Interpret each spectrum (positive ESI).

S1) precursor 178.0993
79.0544(4) C6H7+ loss of C2H10ClNO, 81.0701(5) C6H9+ loss of C2H8ClNO, 83.0857(44) C6H11+ loss of C2H6ClNO, 86.0601(10) C4H8NO+ loss of C4H9Cl, 97.1012(69) C7H13+ loss of CH4ClNO, 100.0757(7) C5H10NO+ loss of C3H7Cl, 100.1121(11) C6H14N+ loss of C2H3ClO, 107.0856(10), 125.0961(33), 142.1227(9) C8H16NO+ loss of HCl, 178.0994(100) C8H17ClNO+ (precursor)
Assignment: [M+H]+ of C8H16ClNO; best candidate, uncertain: 8-chlorooctanamide, NC(=O)CCCCCCCCl. Likely class: Fatty Acyls. Observed at 6.7 min.
Possible structures for C8H16ClNO [M+H]+ (probability): 8-chlorooctanamide, NC(=O)CCCCCCCCl, p=0.64; other, p=0.36

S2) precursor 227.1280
81.0701(17) C6H9+ loss of C6H10O4, 93.0700(32) C7H9+ loss of C5H10O4, 95.0856(32) C7H11+ loss of C5H8O4, 99.0442(12) C5H7O2+ loss of C7H12O2, 100.1121(50), 107.0856(35) C8H11+ loss of C4H8O4, 109.1013(36) C8H13+ loss of C4H6O4, 121.1013(28) C9H13+ loss of C3H6O4, 123.0805(14) C8H11O+ loss of C4H8O3, 133.1012(17) C10H13+ loss of C2H6O4, 135.1169(62) C10H15+ loss of C2H4O4, 145.1013(32) C11H13+ loss of CH6O4, 151.1118(12) C10H15O+ loss of C2H4O3, 163.1119(89) C11H15O+ loss of CH2O2 + H2O, 181.1224(20) C11H17O2+ loss of CH2O2, 209.1175(22) C12H17O3+ loss of H2O, 209.1656(12), 227.1281(100) C12H19O4+ (precursor)
Assignment: Likely formula C12H18O4 ([M+H]+, ion C12H19O4+). Observed at 6.7 min.

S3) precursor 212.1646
81.0701(39) C6H9+ loss of C6H13NO2, 83.0858(26) C6H11+ loss of C6H11NO2, 93.0700(41) C7H9+ loss of C5H13NO2, 95.0855(21) C7H11+ loss of C5H11NO2, 99.0441(40) C5H7O2+ loss of C7H15N, 107.0856(38) C8H11+ loss of C4H11NO2, 108.0890(19), 114.1278(50) C7H16N+ loss of C5H6O2, 134.1046(27), 149.1327(60) C11H17+ loss of CH5NO2, 150.0633(36), 152.1158(20), 158.1048(24), 159.1172(21) C12H15+ loss of 2 H2O + NH3, 166.1592(61) C11H20N+ loss of CH2O2, 176.1154(40), 177.1274(19) C12H17O+ loss of H2O + NH3, 212.1648(100) C12H22NO2+ (precursor)
Assignment: Composition C12H22NO2+; not identified further. A better scan would help confirm this. Observed at 6.8 min.
Possible structures (probability): azacyclotridecane-2,13-dione, O=C1CCCCCCCCCCC(=O)N1 as [M+H]+, p=0.06; 12-amino-12-oxododecanoic acid, NC(=O)CCCCCCCCCCC(=O)O as [M+H-H2O]+ (in silico), p=0.04; other, p=0.90

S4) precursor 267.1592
93.0700(26) C7H9+ loss of C8H14O4, 99.0442(29) C5H7O2+ loss of C10H16O2, 107.0856(28) C8H11+ loss of C7H12O4, 109.0649(25) C7H9O+ loss of C8H14O3, 119.0857(32) C9H11+ loss of C6H12O4, 121.1013(29) C9H13+ loss of C6H10O4, 123.0805(40) C8H11O+ loss of C7H12O3, 133.1013(28) C10H13+ loss of C5H10O4, 137.0962(73) C9H13O+ loss of C6H10O3, 145.1013(45) C11H13+ loss of C4H10O4, 165.0913(32) C10H13O2+ loss of C5H10O2, 171.1171(27) C13H15+ loss of C2H8O4, 183.1018(51) C10H15O3+ loss of C5H8O, 189.1276(35) C13H17O+ loss of C2H6O3, 191.1066(24) C12H15O2+ loss of C3H8O2, 231.1384(41) C15H19O2+ loss of 2 H2O, 249.1503(57), 250.1804(100)
Assignment: Composition C15H23O4+; not identified further. Observed at 6.8 min.

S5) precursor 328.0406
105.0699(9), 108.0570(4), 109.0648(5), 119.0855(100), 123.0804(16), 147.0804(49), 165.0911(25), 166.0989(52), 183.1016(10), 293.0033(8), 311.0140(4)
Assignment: Fragments with one fitting formula: 123.0804 C8H11O+, 119.0855 C9H11+, 105.0699 C8H9+. Ranked ion formulas (unconfirmed): C14H15ClNO4S+ (score 0.39, explains 96%). Observed at 6.9 min.

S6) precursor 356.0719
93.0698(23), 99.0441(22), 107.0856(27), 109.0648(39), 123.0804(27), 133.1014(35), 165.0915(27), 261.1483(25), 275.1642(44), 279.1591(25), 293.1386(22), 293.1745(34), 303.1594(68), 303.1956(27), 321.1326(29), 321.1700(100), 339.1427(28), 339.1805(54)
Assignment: Fragments with one fitting formula: 133.1014 C10H13+, 123.0804 C8H11O+, 109.0648 C7H9O+, 107.0856 C8H11+, 99.0441 C5H7O2+, 93.0698 C7H9+. Observed at 6.9 min.

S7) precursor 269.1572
95.0856(31) C7H11+ loss of C8H14O2S, 99.0441(55) C5H7O2+ loss of C10H18S, 107.0856(54) C8H11+ loss of C7H14O2S, 109.0649(35) C7H9O+ loss of C8H16OS, 119.0856(40) C9H11+ loss of C6H14O2S, 121.1012(45) C9H13+ loss of C6H12O2S, 123.0805(44) C8H11O+ loss of C7H14OS, 133.1013(50) C10H13+ loss of C5H12O2S, 145.1013(51) C11H13+ loss of C4H12O2S, 147.1169(57) C11H15+ loss of C4H10O2S, 153.0911(33) C9H13O2+ loss of C6H12S, 159.1170(65) C12H15+ loss of C3H10O2S, 173.1327(74) C13H17+ loss of C2H8O2S, 175.1482(43) C13H19+ loss of C2H6O2S, 201.1639(91) C15H21+ loss of H4O2S, 233.1544(42) C15H21O2+ loss of H4S, 251.1448(91), 269.1562(100) C15H25O2S+ (precursor)
Assignment: Best ion formula, uncertain: C15H25O2S+. Observed at 6.9 min.

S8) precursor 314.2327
93.0700(41) C7H9+, 95.0856(33) C7H11+, 99.0442(39) C5H7O2+, 107.0856(41) C8H11+, 109.0649(42) C7H9O+, 114.0914(40), 121.1014(35) C9H13+ loss of C8H19NO4, 123.0806(39) C8H11O+ loss of C9H21NO3, 133.1013(33) C10H13+ loss of C7H19NO4, 145.1015(33) C11H13+ loss of C6H19NO4, 153.0910(51) C9H13O2+ loss of C8H19NO2, 159.1172(38) C12H15+ loss of C5H17NO4, 201.1638(32) C15H21+ loss of C2H11NO4, 233.1542(53) C15H21O2+ loss of C2H11NO2, 261.1486(57), 269.1562(50), 279.1588(100), 297.1698(50)
Assignment: Best ion formula, uncertain: C17H32NO4+. Observed at 6.9 min.

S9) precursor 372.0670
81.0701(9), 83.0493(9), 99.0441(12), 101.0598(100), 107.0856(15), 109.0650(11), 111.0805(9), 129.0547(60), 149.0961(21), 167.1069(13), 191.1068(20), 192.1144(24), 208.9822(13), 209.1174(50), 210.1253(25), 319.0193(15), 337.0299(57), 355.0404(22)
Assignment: Precursor loses NH3 to 355.0404, H2O + NH3 to 337.0299. Fragments with one fitting formula: 167.1069 C10H15O2+, 149.0961 C10H13O+, 129.0547 C6H9O3+, 111.0805 C7H11O+, 109.0650 C7H9O+, 107.0856 C8H11+, 101.0598 C5H9O2+, 99.0441 C5H7O2+, 83.0493 C5H7O+, 81.0701 C6H9+. Ranked ion formulas (unconfirmed): C16H19ClNO5S+ (score 0.38, explains 100%); C15H19NO6PS+ (score 0.32, explains 100%). Observed at 6.9 min.

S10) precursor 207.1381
95.0493(16) C6H7O+ loss of C7H12O, 99.0442(46) C5H7O2+ loss of C8H12, 105.0700(16) C8H9+ loss of C5H10O2, 107.0855(19) C8H11+ loss of C5H8O2, 109.0648(19) C7H9O+ loss of C6H10O, 119.0857(25) C9H11+ loss of C4H8O2, 121.1013(20) C9H13+ loss of C4H6O2, 137.0599(68) C8H9O2+ loss of C5H10, 147.0805(21) C10H11O+ loss of C3H8O, 147.1169(34) C11H15+ loss of C2H4O2, 149.0963(47) C10H13O+ loss of C3H6O, 151.0326(100), 151.0754(25) C9H11O2+ loss of C4H8, 161.0962(20) C11H13O+ loss of C2H6O, 161.1327(21) C12H17+ loss of CH2O2, 165.1273(32) C11H17O+ loss of C2H2O, 189.1276(39) C13H17O+ loss of H2O, 207.1380(68) C13H19O2+ (precursor)
Assignment: Composition C13H19O2+; not identified further. Observed at 7.0 min.

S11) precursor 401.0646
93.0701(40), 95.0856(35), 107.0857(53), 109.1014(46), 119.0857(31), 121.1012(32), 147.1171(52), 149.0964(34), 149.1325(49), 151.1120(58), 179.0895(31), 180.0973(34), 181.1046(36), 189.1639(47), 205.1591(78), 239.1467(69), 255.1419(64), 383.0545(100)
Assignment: Precursor loses H2O to 383.0545. Fragments with one fitting formula: 151.1120 C10H15O+, 149.1325 C11H17+, 149.0964 C10H13O+, 147.1171 C11H15+, 121.1012 C9H13+, 119.0857 C9H11+, 109.1014 C8H13+, 107.0857 C8H11+, 95.0856 C7H11+, 93.0701 C7H9+. Observed at 7.0 min.

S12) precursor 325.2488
93.0701(19) C7H9+, 95.0856(16) C7H11+, 105.0701(14) C8H9+, 107.0856(16) C8H11+, 109.0650(31) C7H9O+, 119.0857(36) C9H11+, 121.0649(38) C8H9O+, 122.0727(17) C8H10O+•, 133.1013(21) C10H13+ loss of C8H20N2O3, 137.0963(37) C9H13O+ loss of C9H20N2O2, 161.0963(30) C11H13O+ loss of C7H20N2O2, 179.1068(37) C11H15O2+ loss of C7H18N2O, 180.1147(21) C11H16O2+•, 217.1049(100), 235.1153(17), 273.1853(23), 290.2117(15) C18H28NO2+ loss of H2O + NH3, 307.1732(37)
Assignment: Likely formula C18H32N2O3 ([M+H]+, ion C18H33N2O3+). A better scan would help confirm this. Observed at 7.0 min.

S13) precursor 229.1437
81.0701(26) C6H9+ loss of C6H12O4, 91.0543(11) C7H7+ loss of C5H14O4, 95.0856(11) C7H11+ loss of C5H10O4, 105.0700(20) C8H9+ loss of C4H12O4, 107.0856(14) C8H11+ loss of C4H10O4, 119.0857(19) C9H11+ loss of C3H10O4, 121.1013(20) C9H13+ loss of C3H8O4, 123.1169(21) C9H15+ loss of C3H6O4, 133.1013(11) C10H13+ loss of C2H8O4, 135.1169(17) C10H15+ loss of C2H6O4, 139.1119(16) C9H15O+ loss of C3H6O3, 147.1170(100) C11H15+ loss of CH6O4, 154.1228(11), 157.1015(18) C12H13+ loss of H8O4, 165.1276(45) C11H17O+ loss of CH2O2 + H2O, 175.1119(21) C12H15O+ loss of 3 H2O, 211.1320(11), 229.1424(84) C12H21O4+ (precursor)
Assignment: Likely the lipid FA 12:2;O2 (C12H20O4, [M+H]+). Observed at 7.0 min.

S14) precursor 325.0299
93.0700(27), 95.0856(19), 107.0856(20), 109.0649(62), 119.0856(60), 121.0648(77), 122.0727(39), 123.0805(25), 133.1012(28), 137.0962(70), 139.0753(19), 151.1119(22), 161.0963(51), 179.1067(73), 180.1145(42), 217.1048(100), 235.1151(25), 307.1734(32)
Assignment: Fragments with one fitting formula: 123.0805 C8H11O+, 121.0648 C8H9O+, 119.0856 C9H11+, 109.0649 C7H9O+, 107.0856 C8H11+, 95.0856 C7H11+, 93.0700 C7H9+. Observed at 7.0 min.

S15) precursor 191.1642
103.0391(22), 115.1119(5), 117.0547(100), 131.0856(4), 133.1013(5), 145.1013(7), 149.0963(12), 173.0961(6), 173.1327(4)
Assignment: Composition C10H23O3+; not identified further. This ion alone may not settle the call. Some main peaks are unassigned, so the spectrum may be mixed. Observed at 7.0 min.

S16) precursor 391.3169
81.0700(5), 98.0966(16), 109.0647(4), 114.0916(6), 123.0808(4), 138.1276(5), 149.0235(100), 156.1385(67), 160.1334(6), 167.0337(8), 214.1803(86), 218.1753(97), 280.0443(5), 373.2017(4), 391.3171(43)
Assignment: Fragments with one fitting formula: 160.1334 C8H18NO2+, 156.1385 C9H18NO+, 138.1276 C9H16N+, 114.0916 C6H12NO+, 98.0966 C6H12N+, 81.0700 C6H9+. Observed at 7.1 min.

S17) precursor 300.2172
83.0493(29) C5H7O+, 95.0856(28) C7H11+, 99.0441(68) C5H7O2+, 107.0855(28) C8H11+ loss of C8H19NO4, 109.0648(40) C7H9O+ loss of C9H21NO3, 111.0442(57) C6H7O2+ loss of C10H23NO2, 121.1012(33) C9H13+ loss of C7H17NO4, 153.0911(48) C9H13O2+ loss of C7H17NO2, 159.1167(43) C12H15+ loss of C4H15NO4, 205.1225(36) C13H17O2+ loss of C3H13NO2, 219.1383(41) C14H19O2+ loss of C2H11NO2, 223.1329(32) C13H19O3+ loss of C3H11NO, 237.1487(37) C14H21O3+ loss of C2H9NO, 247.1333(42), 265.1437(100), 265.1794(26) C16H25O3+ loss of H2O + NH3, 282.2214(38), 283.1544(91)
Assignment: Best ion formula, uncertain: C16H30NO4+. A better scan would help confirm this. Observed at 7.1 min.

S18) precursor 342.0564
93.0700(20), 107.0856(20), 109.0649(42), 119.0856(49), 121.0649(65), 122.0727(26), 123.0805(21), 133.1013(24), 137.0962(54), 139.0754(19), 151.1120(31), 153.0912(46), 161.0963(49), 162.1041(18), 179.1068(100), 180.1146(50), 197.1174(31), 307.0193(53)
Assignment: Precursor loses H2O + NH3 to 307.0193. Fragments with one fitting formula: 139.0754 C8H11O2+, 137.0962 C9H13O+, 133.1013 C10H13+, 123.0805 C8H11O+, 121.0649 C8H9O+, 119.0856 C9H11+, 109.0649 C7H9O+, 107.0856 C8H11+, 93.0700 C7H9+. Ranked ion formulas (unconfirmed): C15H17ClNO4S+ (score 0.36, explains 100%). Observed at 7.1 min.

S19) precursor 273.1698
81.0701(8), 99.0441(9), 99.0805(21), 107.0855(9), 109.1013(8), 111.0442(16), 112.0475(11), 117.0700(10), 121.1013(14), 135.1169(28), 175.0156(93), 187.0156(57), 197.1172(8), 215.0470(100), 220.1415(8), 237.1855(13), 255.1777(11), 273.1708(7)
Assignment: Composition C14H25O5+; not identified further. This ion alone may not settle the call. Some main peaks are unassigned, so the spectrum may be mixed. Observed at 7.1 min.

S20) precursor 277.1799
93.0699(18) C7H9+ loss of C10H16O3, 105.0700(17) C8H9+ loss of C9H16O3, 107.0857(28) C8H11+ loss of C9H14O3, 109.0649(17) C7H9O+ loss of C10H16O2, 119.0857(17) C9H11+ loss of C8H14O3, 121.1012(18) C9H13+ loss of C8H12O3, 123.0806(20) C8H11O+ loss of C9H14O2, 133.0496(18), 135.0804(17) C9H11O+ loss of C8H14O2, 149.0962(32) C10H13O+ loss of C7H12O2, 157.0497(100), 159.1170(34) C12H15+ loss of C5H10O3, 199.1484(23) C15H19+ loss of C2H6O3, 217.1227(19) C14H17O2+ loss of C3H8O, 217.1584(17) C15H21O+ loss of C2H4O2, 259.1332(20), 259.1696(32) C17H23O2+ loss of H2O, 277.1788(82) C17H25O3+ (precursor)
Assignment: Composition C17H25O3+; not identified further. Observed at 7.2 min.

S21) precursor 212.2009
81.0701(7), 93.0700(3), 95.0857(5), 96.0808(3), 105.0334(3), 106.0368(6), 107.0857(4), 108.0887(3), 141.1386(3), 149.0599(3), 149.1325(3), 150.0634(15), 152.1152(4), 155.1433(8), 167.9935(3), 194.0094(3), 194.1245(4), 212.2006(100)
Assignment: Best ion formula, uncertain: C13H26NO+. Observed at 7.2 min.

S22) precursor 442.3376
87.0442(4) C4H7O2+, 89.0598(18) C4H9O2+, 99.0442(34) C5H7O2+, 99.0806(9) C6H11O+, 115.0755(16) C6H11O2+, 117.0911(100) C6H13O2+, 133.0861(11) C6H13O3+, 175.1116(4) C12H15O+, 175.1331(40) C9H19O3+, 233.1750(15) C12H25O4+, 251.1858(5) C12H27O5+ loss of C9H21NO3, 425.3108(12) C21H45O8+ loss of NH3
Assignment: Likely PPG (7), CC(O)COC(C)COC(C)COC(C)COC(C)COC(C)COC(C)CO or a close isomer (C21H44O8, [M+NH4]+). Likely class: Organooxygen compounds. Observed at 7.2 min.
Possible structures for C21H44O8 [M+NH4]+ (probability): PPG (7), CC(O)COC(C)COC(C)COC(C)COC(C)COC(C)COC(C)CO, p=0.43; OCCCOCCCOCCCOCCCOCCCOCCCOCCCO, p=0.10; CC(O)COCC(C)OCC(C)OCC(C)OCC(C)OCC(C)OCC(C)O, p=0.07; other, p=0.40

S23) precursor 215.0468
81.0701(15) C6H9+ loss of C3H3O4P, 95.0493(9) C6H7O+ loss of C3H5O3P, 95.0856(25) C7H11+ loss of C2HO4P, 96.0889(11), 98.9842(10) H4O4P+ loss of C9H8, 107.0492(8) C7H7O+ loss of C2H5O3P, 107.0856(8) C8H11+ loss of CHO4P, 115.0543(17) C9H7+ loss of H5O4P, 117.0700(17) C9H9+ loss of H3PO4, 119.0856(11) C9H11+ loss of HO4P, 157.1013(9), 161.1326(16), 173.0967(9), 175.0157(100) C6H8O4P+ loss of C3H4, 179.1432(9), 187.0156(92) C7H8O4P+ loss of C2H4, 205.0264(11), 215.0470(58) C9H12O4P+ (precursor)
Assignment: Likely formula C9H11O4P ([M+H]+, ion C9H12O4P+). Observed at 7.2 min.

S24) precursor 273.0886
98.9842(7) H4O4P+ loss of C12H14O, 107.0492(5) C7H7O+ loss of C5H11O4P, 115.0543(8) C9H7+ loss of C3H11O5P, 117.0699(14) C9H9+ loss of C3H9O5P, 175.0156(54) C6H8O4P+ loss of C6H10O, 187.0156(75) C7H8O4P+ loss of C5H10O, 205.0262(7) C7H10O5P+ loss of C5H8, 215.0469(100) C9H12O4P+ loss of C3H6O, 255.1781(6)
Assignment: Best ion formula, uncertain: C12H18O5P+. Observed at 7.2 min.

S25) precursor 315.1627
95.0856(7) C7H11+, 99.0442(7) C5H7O2+, 105.0700(9) C8H9+, 107.0857(9) C8H11+, 119.0856(16) C9H11+ loss of C7H16O4S, 123.0806(10) C8H11O+ loss of C8H16O3S, 129.0369(9) C6H9OS+ loss of C10H18O3, 133.1014(7) C10H13+ loss of C6H14O4S, 161.1326(72) C12H17+ loss of C4H10O4S, 173.1326(22) C13H17+ loss of C3H10O4S, 175.1483(13) C13H19+ loss of C3H8O4S, 193.1589(22) C13H21O+ loss of C3H6O3S, 212.2011(28), 217.1589(19) C15H21O+ loss of CH6O3S, 223.1153(61) C13H19OS+ loss of C3H8O3, 235.1695(26) C15H23O2+ loss of CH4O2S, 297.1521(100) C16H25O3S+ loss of H2O, 315.1624(97) C16H27O4S+ (precursor)
Assignment: Likely formula C16H26O4S ([M+H]+, ion C16H27O4S+). Observed at 7.3 min.

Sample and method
Source given for the study: environmental samples
MS platform: Q Exactive
Study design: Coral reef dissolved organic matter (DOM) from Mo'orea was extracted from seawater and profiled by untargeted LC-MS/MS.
Method: Q Exactive LC-MS/MS, PPL extract
Material: seawater DOM (PPL extract)
Setting: coral reef, Mo'orea
Data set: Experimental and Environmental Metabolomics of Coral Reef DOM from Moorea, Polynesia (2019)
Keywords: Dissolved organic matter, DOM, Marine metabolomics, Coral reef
